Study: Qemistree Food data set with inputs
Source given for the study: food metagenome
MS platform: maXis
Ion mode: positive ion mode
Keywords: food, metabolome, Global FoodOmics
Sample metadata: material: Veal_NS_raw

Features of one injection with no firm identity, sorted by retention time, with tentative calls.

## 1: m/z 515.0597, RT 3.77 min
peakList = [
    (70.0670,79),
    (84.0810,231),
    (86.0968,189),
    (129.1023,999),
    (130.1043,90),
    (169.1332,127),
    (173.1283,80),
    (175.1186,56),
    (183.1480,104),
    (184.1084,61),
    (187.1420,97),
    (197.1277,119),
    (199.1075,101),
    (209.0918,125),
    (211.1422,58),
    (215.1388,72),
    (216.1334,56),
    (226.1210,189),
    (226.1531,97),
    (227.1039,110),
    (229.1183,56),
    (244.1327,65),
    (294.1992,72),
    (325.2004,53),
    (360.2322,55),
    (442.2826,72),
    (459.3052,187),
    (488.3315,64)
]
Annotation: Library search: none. No formula scored well. Small ions: 86.0968 C5H12N+, 84.0810 C5H10N+. Often a marker: 86.0968 (leucine or isoleucine immonium), 84.0810 (lysine or pipecolate immonium); isomers are possible.

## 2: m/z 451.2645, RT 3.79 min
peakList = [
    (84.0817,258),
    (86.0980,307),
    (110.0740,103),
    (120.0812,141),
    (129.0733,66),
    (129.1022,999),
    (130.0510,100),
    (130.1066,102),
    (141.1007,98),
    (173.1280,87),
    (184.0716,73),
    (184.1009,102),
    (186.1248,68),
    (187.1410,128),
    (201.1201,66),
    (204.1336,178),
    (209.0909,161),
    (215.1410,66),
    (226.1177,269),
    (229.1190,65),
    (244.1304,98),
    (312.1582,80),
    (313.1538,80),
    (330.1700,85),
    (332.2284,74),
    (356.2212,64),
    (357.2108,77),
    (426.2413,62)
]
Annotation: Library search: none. No formula scored well. Small ions: 120.0812 C8H10N+, 84.0817 C5H10N+. Often a marker: 84.0817 (lysine or pipecolate immonium); isomers are possible.

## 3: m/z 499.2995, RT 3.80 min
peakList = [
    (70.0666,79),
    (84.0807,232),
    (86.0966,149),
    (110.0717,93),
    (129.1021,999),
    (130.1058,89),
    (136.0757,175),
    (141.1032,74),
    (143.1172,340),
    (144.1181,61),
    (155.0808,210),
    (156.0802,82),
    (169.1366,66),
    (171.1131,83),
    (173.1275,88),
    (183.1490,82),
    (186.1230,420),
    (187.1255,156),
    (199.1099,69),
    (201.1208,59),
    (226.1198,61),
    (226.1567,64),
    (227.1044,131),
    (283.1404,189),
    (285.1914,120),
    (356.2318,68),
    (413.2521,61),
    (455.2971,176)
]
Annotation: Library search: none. No formula scored well. Small ions: 156.0802 C11H10N+, 141.1032 C7H13N2O+, 86.0966 C5H12N+, 84.0807 C5H10N+. Often a marker: 84.0807 (lysine or pipecolate immonium); isomers are possible.

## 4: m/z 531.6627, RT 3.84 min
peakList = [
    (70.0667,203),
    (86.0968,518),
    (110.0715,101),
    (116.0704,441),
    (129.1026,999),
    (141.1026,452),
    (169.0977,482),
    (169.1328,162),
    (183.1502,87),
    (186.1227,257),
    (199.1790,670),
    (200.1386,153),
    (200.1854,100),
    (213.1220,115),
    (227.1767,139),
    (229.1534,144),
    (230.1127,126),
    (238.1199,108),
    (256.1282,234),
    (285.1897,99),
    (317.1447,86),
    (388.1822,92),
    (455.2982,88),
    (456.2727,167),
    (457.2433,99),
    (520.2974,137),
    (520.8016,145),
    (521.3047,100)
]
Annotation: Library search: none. No formula scored well. Small ions: 141.1026 C7H13N2O+, 129.1026 C6H13N2O+, 116.0704 C5H10NO2+, 86.0968 C5H12N+. Often a marker: 86.0968 (leucine or isoleucine immonium); isomers are possible.

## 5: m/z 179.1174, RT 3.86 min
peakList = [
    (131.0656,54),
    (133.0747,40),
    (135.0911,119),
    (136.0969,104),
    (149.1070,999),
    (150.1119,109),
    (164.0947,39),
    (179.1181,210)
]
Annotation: Ion formula probably C10H15N2O+. Estimated probability 0.76.
Peak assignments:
m/z 135.0911 C8H11N2+ (loss of C2H4O)
m/z 149.1070 C9H13N2+ (loss of CH2O)
m/z 179.1181 C10H15N2O+ precursor

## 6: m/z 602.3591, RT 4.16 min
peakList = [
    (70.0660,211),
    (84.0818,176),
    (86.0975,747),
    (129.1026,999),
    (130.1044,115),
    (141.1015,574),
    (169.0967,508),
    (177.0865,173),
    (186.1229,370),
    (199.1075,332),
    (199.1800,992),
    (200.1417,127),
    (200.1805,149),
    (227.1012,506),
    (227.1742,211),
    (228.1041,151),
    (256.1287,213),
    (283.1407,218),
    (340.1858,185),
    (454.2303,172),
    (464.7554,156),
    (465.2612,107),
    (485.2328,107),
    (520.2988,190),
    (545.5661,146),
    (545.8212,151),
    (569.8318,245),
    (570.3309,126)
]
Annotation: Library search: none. No formula scored well. Mass differences fit CH4O to 570.3309. Small ions: 129.1026 C6H13N2O+, 70.0660 C4H8N+. Often a marker: 70.0660 (proline immonium); isomers are possible.

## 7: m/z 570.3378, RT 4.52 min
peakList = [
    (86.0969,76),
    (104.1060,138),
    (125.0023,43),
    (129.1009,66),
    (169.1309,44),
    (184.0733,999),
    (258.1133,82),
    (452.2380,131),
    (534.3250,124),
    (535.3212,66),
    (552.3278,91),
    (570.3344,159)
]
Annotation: A weak lead: LPC 18:1;O3, C26H52NO10P, [M+H]+. Estimated probability 0.92.
Peak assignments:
m/z 86.0969 C5H12N+
m/z 258.1133 C15H16NO3+
m/z 552.3278 C26H51NO9P+ (loss of H2O)
m/z 570.3344 C26H53NO10P+ precursor

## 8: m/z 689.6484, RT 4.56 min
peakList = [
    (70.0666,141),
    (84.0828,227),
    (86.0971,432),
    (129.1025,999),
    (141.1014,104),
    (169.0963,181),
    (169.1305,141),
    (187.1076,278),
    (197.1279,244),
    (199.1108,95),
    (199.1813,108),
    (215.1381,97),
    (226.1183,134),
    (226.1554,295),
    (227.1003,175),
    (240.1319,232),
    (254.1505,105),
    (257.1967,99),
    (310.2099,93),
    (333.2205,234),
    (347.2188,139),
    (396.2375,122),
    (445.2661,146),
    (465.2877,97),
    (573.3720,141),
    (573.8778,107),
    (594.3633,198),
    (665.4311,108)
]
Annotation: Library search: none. No formula scored well. Small ions: 129.1025 C6H13N2O+, 86.0971 C5H12N+. Often a marker: 86.0971 (leucine or isoleucine immonium); isomers are possible.

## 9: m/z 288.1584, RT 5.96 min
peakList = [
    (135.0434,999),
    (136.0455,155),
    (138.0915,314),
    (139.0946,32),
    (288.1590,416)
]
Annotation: [M+H]+ of C17H21NO3, probably Piperanine, O=C(C=CCCc1ccc2c(c1)OCO2)N1CCCCC1. Likely class: Benzodioxoles. Estimated probability 0.84.
Ranked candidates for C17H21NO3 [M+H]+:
Piperanine, O=C(C=CCCc1ccc2c(c1)OCO2)N1CCCCC1 84%
other 16%
Peak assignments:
m/z 135.0434 C8H7O2+ methylenedioxybenzyl or methoxybenzoyl
m/z 138.0915 C8H12NO+ (piece *C=CC(=O)N1CCCCC1)
m/z 288.1590 C17H22NO3+ precursor

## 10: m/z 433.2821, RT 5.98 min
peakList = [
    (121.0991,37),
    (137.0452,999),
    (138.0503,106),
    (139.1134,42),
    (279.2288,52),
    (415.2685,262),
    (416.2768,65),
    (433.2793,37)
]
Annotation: Ion formula probably C23H37N4O4+. Estimated probability 0.61.
Peak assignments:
m/z 137.0452 C5H5N4O+
m/z 279.2288 C13H31N2O4+
m/z 415.2685 C23H35N4O3+ (loss of H2O)
m/z 433.2793 C23H37N4O4+ precursor

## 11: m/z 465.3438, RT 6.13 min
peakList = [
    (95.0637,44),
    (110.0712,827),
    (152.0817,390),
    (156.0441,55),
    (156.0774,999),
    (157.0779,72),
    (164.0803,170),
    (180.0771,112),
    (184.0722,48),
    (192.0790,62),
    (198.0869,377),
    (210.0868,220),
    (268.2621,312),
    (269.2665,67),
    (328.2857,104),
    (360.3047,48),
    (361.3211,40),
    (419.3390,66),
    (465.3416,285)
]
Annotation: [M+H]+ of C25H44N4O4; a weak lead is CCCCCCCCCCCCCCCC(=O)NCCC(=O)NC(Cc1cnc[nH]1)C(=O)O or something close to it. Estimated probability 0.50.
Ranked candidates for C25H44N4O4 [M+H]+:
CCCCCCCCCCCCCCCC(=O)NCCC(=O)NC(Cc1cnc[nH]1)C(=O)O 50%
O=CCCCCCCCCCCCCCCCNCCC(=O)NC(Cc1cnc[nH]1)C(=O)O (in silico) 3%
other 47%
Peak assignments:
m/z 110.0712 C5H8N3+
m/z 152.0817 C7H10N3O+
m/z 156.0441 C10H6NO+
m/z 156.0774 C6H10N3O2+
m/z 180.0771 C8H10N3O2+
m/z 198.0869 C8H12N3O3+
m/z 210.0868 C9H12N3O3+
m/z 328.2857 C19H38NO3+
m/z 361.3211 C23H41N2O+
m/z 419.3390 C24H43N4O2+ (loss of CH2O2)
m/z 465.3416 C25H45N4O4+ precursor

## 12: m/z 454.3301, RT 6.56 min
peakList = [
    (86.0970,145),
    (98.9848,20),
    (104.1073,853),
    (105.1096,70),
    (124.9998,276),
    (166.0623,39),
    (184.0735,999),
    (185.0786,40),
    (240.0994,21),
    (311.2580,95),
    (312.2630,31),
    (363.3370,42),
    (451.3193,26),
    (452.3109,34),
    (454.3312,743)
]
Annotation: Probably LPC O-14:0, C22H48NO6P, as [M+H]+. Estimated probability 0.80.
Peak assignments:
m/z 86.0970 C5H12N+
m/z 104.1073 C5H14NO+
m/z 124.9998 C2H6O4P+
m/z 311.2580 C19H35O3+
m/z 454.3312 C22H49NO6P+ precursor

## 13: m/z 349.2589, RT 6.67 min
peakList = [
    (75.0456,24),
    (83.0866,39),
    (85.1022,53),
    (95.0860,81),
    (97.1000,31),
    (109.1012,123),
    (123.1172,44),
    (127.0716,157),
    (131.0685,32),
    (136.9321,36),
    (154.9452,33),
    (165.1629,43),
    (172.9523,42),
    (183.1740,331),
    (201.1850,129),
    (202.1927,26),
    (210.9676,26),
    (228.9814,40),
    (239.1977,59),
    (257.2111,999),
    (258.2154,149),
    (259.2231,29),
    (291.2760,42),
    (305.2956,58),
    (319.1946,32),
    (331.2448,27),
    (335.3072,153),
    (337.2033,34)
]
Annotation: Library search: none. Ranked ion formulas (unconfirmed): C18H37O6+ (score 0.81, explains 45%). Top candidate: [M+H]+ of C18H36O6. Assuming C18H37O6+: fragment formulas: 257.2111 C15H29O3+, 201.1850 C12H25O2+, 183.1740 C12H23O+, 123.1172 C9H15+, 109.1012 C8H13+, 95.0860 C7H11+, 85.1022 C6H13+.

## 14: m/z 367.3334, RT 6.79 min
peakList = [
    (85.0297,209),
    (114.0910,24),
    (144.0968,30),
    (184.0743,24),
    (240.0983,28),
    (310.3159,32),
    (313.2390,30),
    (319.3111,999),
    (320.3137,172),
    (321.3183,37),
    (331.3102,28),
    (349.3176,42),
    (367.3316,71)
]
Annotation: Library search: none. Ranked ion formulas (unconfirmed): C22H43N2O2+ (score 0.20, explains 38%).

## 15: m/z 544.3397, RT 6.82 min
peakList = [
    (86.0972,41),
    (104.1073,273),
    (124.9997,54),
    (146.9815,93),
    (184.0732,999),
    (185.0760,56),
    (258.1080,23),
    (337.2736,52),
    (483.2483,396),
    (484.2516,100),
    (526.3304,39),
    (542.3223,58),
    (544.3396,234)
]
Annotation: A weak lead: LPC 20:4, C28H50NO7P, [M+H]+. Estimated probability 0.58.
Peak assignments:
m/z 86.0972 C5H12N+
m/z 104.1073 C5H14NO+
m/z 124.9997 C2H6O4P+
m/z 337.2736 C21H37O3+
m/z 544.3396 C28H51NO7P+ precursor
